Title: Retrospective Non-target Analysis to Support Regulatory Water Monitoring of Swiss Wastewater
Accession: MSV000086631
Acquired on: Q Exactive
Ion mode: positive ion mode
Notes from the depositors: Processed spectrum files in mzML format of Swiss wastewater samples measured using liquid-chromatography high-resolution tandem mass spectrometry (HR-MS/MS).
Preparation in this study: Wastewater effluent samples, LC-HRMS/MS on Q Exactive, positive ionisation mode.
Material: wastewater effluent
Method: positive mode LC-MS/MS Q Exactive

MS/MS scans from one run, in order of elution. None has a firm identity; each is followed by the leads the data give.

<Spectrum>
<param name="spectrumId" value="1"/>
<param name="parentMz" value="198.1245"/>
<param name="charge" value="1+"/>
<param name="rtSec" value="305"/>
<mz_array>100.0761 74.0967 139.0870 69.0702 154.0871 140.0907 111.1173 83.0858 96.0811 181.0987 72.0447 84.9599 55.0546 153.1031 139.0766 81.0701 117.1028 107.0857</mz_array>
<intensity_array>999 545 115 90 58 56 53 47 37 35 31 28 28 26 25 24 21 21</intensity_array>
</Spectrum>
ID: Fragment formulas: 154.0871 C8H12NO2+, 139.0870 C7H11N2O+, 111.1173 C8H15+, 100.0761 C5H10NO+, 74.0967 C4H12N+, 69.0702 C5H9+. C9H16N3O2+; most likely C9H15N3O2 as [M+H]+. No structure assigned. (p = 0.77)

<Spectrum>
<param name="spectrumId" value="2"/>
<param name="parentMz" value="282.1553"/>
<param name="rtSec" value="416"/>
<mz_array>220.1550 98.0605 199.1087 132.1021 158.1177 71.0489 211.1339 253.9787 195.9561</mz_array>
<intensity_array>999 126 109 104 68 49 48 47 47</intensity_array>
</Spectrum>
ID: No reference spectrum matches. Tentative formulas, best first: C11H24NO7+ 0.88. If C11H24NO7+: fragments: 220.1550 C10H22NO4+, 158.1177 C8H16NO2+.

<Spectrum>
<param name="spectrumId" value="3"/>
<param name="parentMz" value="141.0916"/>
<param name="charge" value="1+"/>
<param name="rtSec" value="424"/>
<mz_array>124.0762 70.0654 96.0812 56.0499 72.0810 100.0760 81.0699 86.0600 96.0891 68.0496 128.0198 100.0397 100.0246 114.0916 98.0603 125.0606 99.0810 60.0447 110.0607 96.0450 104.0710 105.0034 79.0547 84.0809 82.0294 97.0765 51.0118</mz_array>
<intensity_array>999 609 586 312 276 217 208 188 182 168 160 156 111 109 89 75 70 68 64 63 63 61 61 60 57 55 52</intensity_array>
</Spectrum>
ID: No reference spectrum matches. Formula: undetermined. Losses from the precursor: C2H4O2 to 81.0699. Fragments with one fitting formula: 100.0760 C5H10NO+, 98.0603 C5H8NO+, 96.0812 C6H10N+, 86.0600 C4H8NO+, 81.0699 C6H9+, 72.0810 C4H10N+, 70.0654 C4H8N+, 68.0496 C4H6N+.
